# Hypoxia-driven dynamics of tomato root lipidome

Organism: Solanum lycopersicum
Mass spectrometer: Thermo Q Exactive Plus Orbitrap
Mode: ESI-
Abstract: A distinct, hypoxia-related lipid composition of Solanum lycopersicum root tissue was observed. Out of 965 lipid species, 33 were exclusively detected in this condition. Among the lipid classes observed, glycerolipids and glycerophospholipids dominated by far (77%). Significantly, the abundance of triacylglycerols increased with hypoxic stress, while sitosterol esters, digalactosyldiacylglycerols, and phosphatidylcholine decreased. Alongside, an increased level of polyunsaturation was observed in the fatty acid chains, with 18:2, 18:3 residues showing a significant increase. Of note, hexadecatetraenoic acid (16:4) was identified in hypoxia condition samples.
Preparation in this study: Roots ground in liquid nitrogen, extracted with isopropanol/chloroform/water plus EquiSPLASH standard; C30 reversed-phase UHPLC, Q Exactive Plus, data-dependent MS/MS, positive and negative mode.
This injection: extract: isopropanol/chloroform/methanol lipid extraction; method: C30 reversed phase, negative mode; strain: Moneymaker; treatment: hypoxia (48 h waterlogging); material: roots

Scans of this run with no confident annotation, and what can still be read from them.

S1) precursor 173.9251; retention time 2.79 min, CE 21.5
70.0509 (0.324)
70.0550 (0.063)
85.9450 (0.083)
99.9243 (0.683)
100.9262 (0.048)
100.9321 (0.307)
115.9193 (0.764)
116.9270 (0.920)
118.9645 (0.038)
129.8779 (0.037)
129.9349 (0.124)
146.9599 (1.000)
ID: Reads as inorganic or metal-containing ion.

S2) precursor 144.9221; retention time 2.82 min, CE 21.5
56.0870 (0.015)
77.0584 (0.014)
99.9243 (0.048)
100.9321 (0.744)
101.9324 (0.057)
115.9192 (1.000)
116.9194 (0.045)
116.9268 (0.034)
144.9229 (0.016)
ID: Reads as inorganic or metal-containing ion.

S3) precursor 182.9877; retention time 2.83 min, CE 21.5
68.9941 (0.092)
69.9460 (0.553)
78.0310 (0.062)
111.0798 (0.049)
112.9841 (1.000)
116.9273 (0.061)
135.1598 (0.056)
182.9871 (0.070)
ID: Reads as inorganic or metal-containing ion.

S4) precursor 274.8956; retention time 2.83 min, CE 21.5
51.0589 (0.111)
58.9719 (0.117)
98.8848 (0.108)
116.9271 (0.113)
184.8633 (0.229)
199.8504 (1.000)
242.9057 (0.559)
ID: Reads as inorganic or metal-containing ion.

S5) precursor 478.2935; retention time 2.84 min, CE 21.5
66.9719 (0.053)
104.8930 (0.052)
186.1431 (0.057)
193.9497 (0.057)
281.2485 (1.000) C18H33O2-
346.7173 (0.059)
478.2927 (0.443) precursor
ID: Probably LPE 18:1, C23H46NO7P, as [M-H]-.

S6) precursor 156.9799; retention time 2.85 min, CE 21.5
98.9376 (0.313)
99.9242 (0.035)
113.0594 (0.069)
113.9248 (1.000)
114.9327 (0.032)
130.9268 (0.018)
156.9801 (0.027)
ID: Reads as inorganic or metal-containing ion.

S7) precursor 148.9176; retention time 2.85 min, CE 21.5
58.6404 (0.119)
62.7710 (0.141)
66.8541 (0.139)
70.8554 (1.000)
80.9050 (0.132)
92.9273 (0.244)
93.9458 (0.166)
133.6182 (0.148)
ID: Reads as inorganic or metal-containing ion. A better scan would help confirm this.

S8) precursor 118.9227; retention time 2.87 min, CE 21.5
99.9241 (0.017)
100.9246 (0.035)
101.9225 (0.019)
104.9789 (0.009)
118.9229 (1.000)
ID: Reads as inorganic or metal-containing ion.

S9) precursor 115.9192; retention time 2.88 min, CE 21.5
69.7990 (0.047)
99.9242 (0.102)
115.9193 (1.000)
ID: Reads as inorganic or metal-containing ion. A better scan would help confirm this.

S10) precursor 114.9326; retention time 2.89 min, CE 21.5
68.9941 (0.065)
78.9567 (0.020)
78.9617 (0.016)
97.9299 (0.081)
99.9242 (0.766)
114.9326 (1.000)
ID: Reads as inorganic or metal-containing ion. A better scan would help confirm this.

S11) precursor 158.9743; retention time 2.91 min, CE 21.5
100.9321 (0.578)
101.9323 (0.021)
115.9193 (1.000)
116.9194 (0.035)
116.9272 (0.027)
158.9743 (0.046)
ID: Reads as inorganic or metal-containing ion.

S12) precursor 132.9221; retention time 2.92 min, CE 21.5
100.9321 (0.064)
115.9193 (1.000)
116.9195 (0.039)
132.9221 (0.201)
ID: Reads as inorganic or metal-containing ion. A better scan would help confirm this.

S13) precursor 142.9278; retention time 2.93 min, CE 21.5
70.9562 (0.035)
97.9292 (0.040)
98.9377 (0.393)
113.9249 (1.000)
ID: Reads as inorganic or metal-containing ion. A better scan would help confirm this.

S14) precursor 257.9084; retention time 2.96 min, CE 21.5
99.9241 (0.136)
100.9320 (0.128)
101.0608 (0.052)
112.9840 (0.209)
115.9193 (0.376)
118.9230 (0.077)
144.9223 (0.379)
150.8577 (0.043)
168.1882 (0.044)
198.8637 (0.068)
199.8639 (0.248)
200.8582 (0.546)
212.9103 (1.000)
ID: Reads as inorganic or metal-containing ion.

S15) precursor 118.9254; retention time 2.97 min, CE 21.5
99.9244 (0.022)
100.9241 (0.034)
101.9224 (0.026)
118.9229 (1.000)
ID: Reads as inorganic or metal-containing ion.

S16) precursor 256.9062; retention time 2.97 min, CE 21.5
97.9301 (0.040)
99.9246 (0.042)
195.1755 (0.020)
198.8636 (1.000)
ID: Reads as inorganic or metal-containing ion. A better scan would help confirm this.

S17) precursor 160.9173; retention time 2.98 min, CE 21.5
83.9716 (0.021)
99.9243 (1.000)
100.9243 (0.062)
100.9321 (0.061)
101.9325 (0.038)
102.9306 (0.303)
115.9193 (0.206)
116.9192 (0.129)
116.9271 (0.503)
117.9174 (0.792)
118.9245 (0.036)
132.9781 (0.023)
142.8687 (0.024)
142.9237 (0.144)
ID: Reads as inorganic or metal-containing ion. The spectrum may be mixed.

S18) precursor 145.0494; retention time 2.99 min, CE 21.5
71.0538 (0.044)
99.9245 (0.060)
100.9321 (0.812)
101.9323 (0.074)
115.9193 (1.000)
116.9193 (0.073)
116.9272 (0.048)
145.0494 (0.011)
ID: Reads as inorganic or metal-containing ion. The spectrum may be mixed.

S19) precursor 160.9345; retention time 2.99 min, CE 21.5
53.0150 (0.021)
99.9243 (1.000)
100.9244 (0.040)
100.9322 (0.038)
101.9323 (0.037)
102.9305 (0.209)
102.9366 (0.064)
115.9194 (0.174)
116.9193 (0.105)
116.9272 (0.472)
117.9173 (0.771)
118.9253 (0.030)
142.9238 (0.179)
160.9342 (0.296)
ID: Reads as inorganic or metal-containing ion. The spectrum may be mixed.

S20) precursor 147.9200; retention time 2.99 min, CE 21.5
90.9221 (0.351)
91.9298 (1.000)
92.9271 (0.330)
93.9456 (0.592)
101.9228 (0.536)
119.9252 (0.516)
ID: Reads as inorganic or metal-containing ion.

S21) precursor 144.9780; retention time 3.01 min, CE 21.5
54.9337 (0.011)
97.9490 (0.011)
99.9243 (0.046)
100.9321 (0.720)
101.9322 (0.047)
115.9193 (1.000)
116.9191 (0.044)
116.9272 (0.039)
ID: Reads as inorganic or metal-containing ion. The spectrum may be mixed.

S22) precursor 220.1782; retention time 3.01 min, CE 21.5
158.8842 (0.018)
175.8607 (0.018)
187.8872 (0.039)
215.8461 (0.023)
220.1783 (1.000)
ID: Reads as inorganic or metal-containing ion. A better scan would help confirm this.

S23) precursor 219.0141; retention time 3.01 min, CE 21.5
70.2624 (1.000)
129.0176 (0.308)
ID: Reads as inorganic or metal-containing ion. A better scan would help confirm this. The spectrum may be mixed.

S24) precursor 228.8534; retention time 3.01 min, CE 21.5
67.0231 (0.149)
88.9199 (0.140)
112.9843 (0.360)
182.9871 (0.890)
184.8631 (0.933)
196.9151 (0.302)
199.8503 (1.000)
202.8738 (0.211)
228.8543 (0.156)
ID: Reads as inorganic or metal-containing ion. The spectrum may be mixed.

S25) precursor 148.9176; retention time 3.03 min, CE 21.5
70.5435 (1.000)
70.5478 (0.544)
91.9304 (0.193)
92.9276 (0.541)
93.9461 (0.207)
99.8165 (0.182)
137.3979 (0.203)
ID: Reads as inorganic or metal-containing ion. A better scan would help confirm this.
